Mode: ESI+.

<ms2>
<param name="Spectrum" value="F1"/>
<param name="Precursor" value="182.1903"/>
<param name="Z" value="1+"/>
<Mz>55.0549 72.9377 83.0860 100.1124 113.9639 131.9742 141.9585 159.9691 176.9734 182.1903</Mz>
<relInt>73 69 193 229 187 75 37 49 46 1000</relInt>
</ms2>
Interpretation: Fragment formulas: 100.1124 C6H14N+, 83.0860 C6H11+, 55.0549 C4H7+. Ion formula probably C12H24N+. Elutes at 3.1 min.

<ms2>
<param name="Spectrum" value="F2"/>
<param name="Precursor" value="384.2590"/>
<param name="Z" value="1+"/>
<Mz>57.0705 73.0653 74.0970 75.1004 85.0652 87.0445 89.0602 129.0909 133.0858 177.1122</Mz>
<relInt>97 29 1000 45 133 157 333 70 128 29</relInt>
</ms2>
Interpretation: Ion formula probably C17H38NO8+. This spectrum alone may not be enough to confirm it. (p = 0.62). Elutes at 3.1 min.

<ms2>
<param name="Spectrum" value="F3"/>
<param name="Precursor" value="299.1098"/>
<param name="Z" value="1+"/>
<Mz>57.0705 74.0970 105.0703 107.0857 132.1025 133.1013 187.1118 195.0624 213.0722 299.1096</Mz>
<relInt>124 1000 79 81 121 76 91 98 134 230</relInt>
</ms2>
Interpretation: Composition C12H20NaO7+; not identified further. A better scan would help confirm this. Some main peaks are unassigned, so the spectrum may be mixed. Elutes at 3.1 min.

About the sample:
Source given for the study: environmental samples
MS platform: Q Exactive HF
Preparation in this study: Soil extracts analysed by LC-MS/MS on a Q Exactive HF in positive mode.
Material: forest soil
Setting: forest
Method: positive mode LC-MS/MS, Q Exactive HF
Dataset: Tuebingen Forest Soil Meta-Metabolome
Accession: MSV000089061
